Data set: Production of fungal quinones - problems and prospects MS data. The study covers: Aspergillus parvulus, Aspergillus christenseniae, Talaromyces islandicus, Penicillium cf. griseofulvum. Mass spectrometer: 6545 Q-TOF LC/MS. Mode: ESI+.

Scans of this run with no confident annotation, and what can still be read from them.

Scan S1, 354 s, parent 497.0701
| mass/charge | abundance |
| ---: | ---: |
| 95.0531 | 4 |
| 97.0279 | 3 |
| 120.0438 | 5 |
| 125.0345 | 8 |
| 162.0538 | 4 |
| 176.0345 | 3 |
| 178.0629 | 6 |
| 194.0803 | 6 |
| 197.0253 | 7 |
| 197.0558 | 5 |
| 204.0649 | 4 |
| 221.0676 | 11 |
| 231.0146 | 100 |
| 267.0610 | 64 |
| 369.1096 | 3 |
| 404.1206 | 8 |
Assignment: Tentative composition C20H21N2O9S2+. Confidence 0.86.
Peak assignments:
  120.0438 C7H6NO+
  125.0345 C5H5N2O2+
  194.0803 C10H12NO3+
  197.0253 C9H9O3S+
  197.0558 C8H9N2O4+
  221.0676 C11H11NO4+•

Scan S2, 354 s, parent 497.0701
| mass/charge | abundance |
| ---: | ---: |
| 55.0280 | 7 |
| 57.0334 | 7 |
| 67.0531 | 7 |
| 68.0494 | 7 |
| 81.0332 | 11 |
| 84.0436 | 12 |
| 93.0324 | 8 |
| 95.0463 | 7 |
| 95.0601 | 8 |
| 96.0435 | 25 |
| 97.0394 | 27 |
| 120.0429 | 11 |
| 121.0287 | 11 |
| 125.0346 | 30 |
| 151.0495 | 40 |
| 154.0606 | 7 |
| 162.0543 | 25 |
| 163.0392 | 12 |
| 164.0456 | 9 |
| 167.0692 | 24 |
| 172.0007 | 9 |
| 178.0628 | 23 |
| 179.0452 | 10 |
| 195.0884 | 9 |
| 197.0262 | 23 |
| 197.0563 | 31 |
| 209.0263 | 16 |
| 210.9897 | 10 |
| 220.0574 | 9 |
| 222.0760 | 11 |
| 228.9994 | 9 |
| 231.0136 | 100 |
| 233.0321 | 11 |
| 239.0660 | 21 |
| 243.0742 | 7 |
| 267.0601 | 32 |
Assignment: Tentative composition C20H21N2O9S2+. A better scan would help confirm this. Confidence 0.84.
Peak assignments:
  55.0280 C2H3N2+
  57.0334 C3H5O+
  67.0531 C5H7+
  68.0494 C4H6N+
  81.0332 C5H5O+
  84.0436 C4H6NO+
  93.0324 C6H5O+
  95.0601 C5H7N2+
  96.0435 C5H6NO+
  97.0394 C4H5N2O+
  120.0429 C7H6NO+
  121.0287 C7H5O2+
  125.0346 C5H5N2O2+
  151.0495 C7H7N2O2+
  162.0543 C9H8NO2+
  163.0392 C9H7O3+
  167.0692 C9H11O3+
  178.0628 C10H10O3+•
  179.0452 C8H7N2O3+
  197.0262 C9H9O3S+
  197.0563 C8H9N2O4+
  209.0263 C10H9O3S+
  210.9897 C5H7O7S+
  222.0760 C11H12NO4+

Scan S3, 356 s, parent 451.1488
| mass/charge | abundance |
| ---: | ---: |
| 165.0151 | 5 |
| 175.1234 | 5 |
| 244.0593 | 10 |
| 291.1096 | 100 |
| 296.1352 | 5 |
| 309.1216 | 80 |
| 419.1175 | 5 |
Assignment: C22H24N2NaO7+; most likely C22H24N2O7 as [M+Na]+. No structure assigned. Confidence 0.78.
Peak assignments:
  165.0151 C6H6NaO4+
  175.1234 C11H15N2+
  244.0593 C13H10NO4+
  419.1175 C21H20N2NaO6+ (CH4O lost)

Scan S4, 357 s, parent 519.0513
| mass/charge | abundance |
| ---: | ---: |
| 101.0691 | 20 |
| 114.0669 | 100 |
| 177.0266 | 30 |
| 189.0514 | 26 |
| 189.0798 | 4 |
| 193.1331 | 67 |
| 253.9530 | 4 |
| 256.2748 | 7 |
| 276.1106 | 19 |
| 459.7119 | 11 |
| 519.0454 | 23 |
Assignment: Tentative composition C20H20N2NaO9S2+. Another ion of the same compound would help confirm this. Confidence 0.84.
Peak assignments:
  177.0266 C6H6N2NaO3+
  519.0454 precursor

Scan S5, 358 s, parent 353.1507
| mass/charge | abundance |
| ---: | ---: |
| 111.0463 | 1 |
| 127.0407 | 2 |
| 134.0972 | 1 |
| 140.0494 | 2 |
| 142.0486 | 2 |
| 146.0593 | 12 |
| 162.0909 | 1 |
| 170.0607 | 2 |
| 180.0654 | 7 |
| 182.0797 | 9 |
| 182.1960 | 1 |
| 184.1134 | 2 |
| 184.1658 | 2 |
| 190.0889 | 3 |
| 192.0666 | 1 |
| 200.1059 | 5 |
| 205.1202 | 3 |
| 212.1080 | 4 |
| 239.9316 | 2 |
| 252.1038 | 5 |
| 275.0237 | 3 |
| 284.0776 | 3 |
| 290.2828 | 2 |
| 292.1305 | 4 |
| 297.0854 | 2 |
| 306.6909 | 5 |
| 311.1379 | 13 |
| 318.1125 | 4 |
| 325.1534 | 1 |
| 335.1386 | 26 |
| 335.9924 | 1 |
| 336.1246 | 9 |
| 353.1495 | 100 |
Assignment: C20H21N2O4+; most likely C20H20N2O4 as [M+H]+. No structure assigned. Confidence 0.84.
Peak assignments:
  140.0494 C10H6N+
  142.0486 C6H8NO3+
  146.0593 C9H8NO+
  162.0909 C10H12NO+
  170.0607 C11H8NO+
  180.0654 C9H10NO3+
  182.0797 C9H12NO3+
  200.1059 C13H14NO+
  205.1202 C13H17O2+
  212.1080 C14H14NO+
  284.0776 C15H12N2O4+•
  292.1305 C19H18NO2+ (CH3NO2 lost)
  297.0854 C16H13N2O4+ (C4H8 lost)
  311.1379 C18H19N2O3+ (C2H2O lost)
  318.1125 C20H16NO3+ (H2O + NH3 lost)
  335.1386 C20H19N2O3+ (H2O lost)
  353.1495 precursor
Candidates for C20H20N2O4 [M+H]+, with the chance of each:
  CCc1cc(-c2[nH]nc(C)c2-c2ccc3c(c2)OCCO3)c(O)cc1O, p=0.46
  none of these, p=0.54

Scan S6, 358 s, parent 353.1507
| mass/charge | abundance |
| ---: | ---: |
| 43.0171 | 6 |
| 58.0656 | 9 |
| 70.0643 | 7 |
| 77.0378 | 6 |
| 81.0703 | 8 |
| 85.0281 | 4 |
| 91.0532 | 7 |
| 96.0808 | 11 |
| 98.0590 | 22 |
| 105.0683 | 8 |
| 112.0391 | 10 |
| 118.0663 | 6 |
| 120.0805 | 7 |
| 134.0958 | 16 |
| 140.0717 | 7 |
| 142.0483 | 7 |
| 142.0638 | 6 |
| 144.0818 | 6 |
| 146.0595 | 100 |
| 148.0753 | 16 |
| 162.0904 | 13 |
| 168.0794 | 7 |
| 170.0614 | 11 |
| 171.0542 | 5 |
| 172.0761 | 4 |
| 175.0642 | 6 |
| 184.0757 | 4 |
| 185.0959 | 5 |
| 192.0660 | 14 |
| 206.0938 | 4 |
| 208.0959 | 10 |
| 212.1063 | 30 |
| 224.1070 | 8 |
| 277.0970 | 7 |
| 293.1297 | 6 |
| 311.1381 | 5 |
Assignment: C20H21N2O4+; most likely C20H20N2O4 as [M+H]+. No structure assigned. Confidence 0.90.
Peak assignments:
  43.0171 C2H3O+
  58.0656 C3H8N+
  70.0643 C4H8N+
  77.0378 C6H5+
  81.0703 C6H9+
  85.0281 C4H5O2+
  91.0532 C7H7+
  96.0808 C6H10N+
  98.0590 C5H8NO+
  112.0391 C5H6NO2+
  120.0805 C8H10N+
  134.0958 C9H12N+
  142.0483 C6H8NO3+
  142.0638 C10H8N+
  146.0595 C9H8NO+
  148.0753 C9H10NO+
  162.0904 C10H12NO+
  168.0794 C12H10N+
  171.0542 C10H7N2O+
  184.0757 C12H10NO+
  185.0959 C13H13O+
  192.0660 C10H10NO3+
  208.0959 C11H14NO3+
  212.1063 C14H14NO+
  224.1070 C15H14NO+
  277.0970 C17H13N2O2+ (C3H8O2 lost)
  293.1297 C18H17N2O2+ (C2H4O2 lost)
  311.1381 C18H19N2O3+ (C2H2O lost)

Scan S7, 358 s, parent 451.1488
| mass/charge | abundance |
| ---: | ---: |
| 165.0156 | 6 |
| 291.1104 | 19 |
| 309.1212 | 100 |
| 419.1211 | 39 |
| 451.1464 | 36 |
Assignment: Tentative composition C22H24N2NaO7+. Confidence 0.77.
Peak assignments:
  165.0156 C6H6NaO4+
  419.1211 C21H20N2NaO6+ (CH4O lost)
  451.1464 precursor

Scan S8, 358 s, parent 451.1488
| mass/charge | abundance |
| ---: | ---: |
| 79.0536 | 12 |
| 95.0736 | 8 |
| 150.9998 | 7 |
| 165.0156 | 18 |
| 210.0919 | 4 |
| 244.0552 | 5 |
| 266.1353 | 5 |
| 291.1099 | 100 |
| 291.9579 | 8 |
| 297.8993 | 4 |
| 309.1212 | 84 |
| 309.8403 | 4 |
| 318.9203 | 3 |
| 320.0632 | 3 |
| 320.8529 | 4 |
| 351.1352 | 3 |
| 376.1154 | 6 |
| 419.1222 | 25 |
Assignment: C22H24N2NaO7+; most likely C22H24N2O7 as [M+Na]+. No structure assigned. Confidence 0.76.
Peak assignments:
  79.0536 C6H7+
  150.9998 C5H4NaO4+
  165.0156 C6H6NaO4+
  210.0919 C14H12NO+
  376.1154 C20H19NNaO5+ (C2H5NO2 lost)
  419.1222 C21H20N2NaO6+ (CH4O lost)

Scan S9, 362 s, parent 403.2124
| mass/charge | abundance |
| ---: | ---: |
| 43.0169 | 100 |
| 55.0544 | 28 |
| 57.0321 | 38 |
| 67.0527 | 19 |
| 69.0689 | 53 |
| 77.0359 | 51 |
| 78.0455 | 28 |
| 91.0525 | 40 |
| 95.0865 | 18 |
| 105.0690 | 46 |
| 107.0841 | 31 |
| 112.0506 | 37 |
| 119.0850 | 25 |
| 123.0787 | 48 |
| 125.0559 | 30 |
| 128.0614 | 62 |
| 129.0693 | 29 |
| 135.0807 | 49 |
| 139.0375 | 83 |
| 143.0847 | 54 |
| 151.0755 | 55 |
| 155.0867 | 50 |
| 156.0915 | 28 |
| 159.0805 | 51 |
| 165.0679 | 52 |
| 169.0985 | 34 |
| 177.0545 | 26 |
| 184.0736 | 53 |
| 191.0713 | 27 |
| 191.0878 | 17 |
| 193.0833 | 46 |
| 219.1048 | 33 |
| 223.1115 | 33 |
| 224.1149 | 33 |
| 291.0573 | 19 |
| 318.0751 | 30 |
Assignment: Low-mass fragments fit 143.0847 C11H11+, 135.0807 C9H11O+, 129.0693 C10H9+, 119.0850 C9H11+, 69.0689 C5H9+, 57.0321 C3H5O+, 55.0544 C4H7+, 43.0169 C2H3O+. No formula scored well. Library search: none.

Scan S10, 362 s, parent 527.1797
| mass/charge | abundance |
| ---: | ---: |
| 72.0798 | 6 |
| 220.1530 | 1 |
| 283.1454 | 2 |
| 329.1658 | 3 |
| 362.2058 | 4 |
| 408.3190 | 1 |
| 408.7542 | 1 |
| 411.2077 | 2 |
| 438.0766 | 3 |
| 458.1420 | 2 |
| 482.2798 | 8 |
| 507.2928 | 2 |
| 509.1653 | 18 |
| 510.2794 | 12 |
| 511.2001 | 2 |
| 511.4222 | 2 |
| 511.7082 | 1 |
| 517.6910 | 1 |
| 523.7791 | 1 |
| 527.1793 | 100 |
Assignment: Tentative composition C28H28N2NaO7+. Another ion of the same compound would help confirm this. Confidence 0.72.
Peak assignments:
  72.0798 C4H10N+
  329.1658 C22H21N2O+
  458.1420 C24H23N2NaO6+•
  509.1653 C28H26N2NaO6+ (H2O lost)
  527.1793 precursor

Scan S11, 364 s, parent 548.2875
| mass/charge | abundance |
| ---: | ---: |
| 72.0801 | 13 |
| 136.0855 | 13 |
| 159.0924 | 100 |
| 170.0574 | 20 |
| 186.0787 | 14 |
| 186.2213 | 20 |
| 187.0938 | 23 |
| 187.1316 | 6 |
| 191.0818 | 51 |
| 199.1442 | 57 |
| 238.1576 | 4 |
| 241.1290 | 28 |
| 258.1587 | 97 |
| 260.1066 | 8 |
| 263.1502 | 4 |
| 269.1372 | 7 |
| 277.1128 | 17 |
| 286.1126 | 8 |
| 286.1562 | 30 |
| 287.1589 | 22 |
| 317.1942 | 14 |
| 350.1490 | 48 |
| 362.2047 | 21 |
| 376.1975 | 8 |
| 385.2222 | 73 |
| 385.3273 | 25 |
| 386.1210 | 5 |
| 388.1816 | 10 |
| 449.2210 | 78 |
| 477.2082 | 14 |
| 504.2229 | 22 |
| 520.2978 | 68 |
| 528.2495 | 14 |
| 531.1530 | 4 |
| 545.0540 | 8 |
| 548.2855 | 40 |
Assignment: Tentative composition C30H38N5O5+. Confidence 0.55.
Peak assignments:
  72.0801 C4H10N+
  136.0855 C7H10N3+
  159.0924 C10H11N2+
  186.0787 C11H10N2O+•
  186.2213 C12H28N+
  187.1316 C10H19O3+
  191.0818 C10H11N2O2+
  199.1442 C10H19N2O2+
  238.1576 C17H20N+
  241.1290 C10H17N4O3+
  258.1587 C15H20N3O+
  260.1066 C18H14NO+
  286.1126 C10H16N5O5+
  287.1589 C13H23N2O5+
  350.1490 C20H20N3O3+
  362.2047 C19H28N3O4+
  376.1975 C18H26N5O4+
  385.2222 C21H29N4O3+
  388.1816 C27H22N3+
  477.2082 C26H29N4O5+ (C4H9N lost)
  504.2229 C27H30N5O5+ (C3H8 lost)
  548.2855 precursor

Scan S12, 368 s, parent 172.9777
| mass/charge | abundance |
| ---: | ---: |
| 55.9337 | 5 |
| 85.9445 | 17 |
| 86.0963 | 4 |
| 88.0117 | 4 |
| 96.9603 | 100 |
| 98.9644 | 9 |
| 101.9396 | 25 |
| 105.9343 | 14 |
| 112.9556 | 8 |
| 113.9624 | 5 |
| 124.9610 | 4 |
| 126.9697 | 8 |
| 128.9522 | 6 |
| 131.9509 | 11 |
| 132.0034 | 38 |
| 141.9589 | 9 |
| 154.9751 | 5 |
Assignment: Reads as inorganic or metal-containing ion. Confidence 0.80.

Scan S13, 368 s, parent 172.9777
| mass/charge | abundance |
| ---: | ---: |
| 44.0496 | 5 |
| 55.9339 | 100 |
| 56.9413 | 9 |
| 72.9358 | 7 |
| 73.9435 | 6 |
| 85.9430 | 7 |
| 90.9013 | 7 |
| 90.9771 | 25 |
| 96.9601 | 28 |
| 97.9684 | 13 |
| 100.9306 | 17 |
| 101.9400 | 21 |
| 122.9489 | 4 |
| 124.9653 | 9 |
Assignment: Reads as inorganic or metal-containing ion. Confidence 0.80.

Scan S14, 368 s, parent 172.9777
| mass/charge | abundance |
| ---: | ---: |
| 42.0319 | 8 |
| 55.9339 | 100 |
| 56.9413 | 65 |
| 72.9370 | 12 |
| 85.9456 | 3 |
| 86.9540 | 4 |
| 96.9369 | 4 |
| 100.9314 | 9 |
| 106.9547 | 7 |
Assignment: Reads as inorganic or metal-containing ion. Confidence 0.80.

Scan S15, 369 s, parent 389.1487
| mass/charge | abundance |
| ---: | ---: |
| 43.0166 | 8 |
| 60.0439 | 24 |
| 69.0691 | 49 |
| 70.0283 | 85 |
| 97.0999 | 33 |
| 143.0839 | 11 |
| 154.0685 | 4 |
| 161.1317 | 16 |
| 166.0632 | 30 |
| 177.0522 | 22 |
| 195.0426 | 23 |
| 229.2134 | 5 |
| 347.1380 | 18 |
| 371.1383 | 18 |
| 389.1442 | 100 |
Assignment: C21H22N2NaO4+; most likely C21H22N2O4 as [M+Na]+. No structure assigned. Another ion of the same compound would help confirm this. Confidence 0.71.
Peak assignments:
  43.0166 C2H3O+
  60.0439 C2H6NO+
  69.0691 C5H9+
  70.0283 C3H4NO+
  97.0999 C7H13+
  161.1317 C12H17+
  166.0632 C10H9NNa+
  177.0522 C8H10NaO3+
  195.0426 C13H7O2+
  371.1383 C21H20N2NaO3+ (H2O lost)
  389.1442 precursor
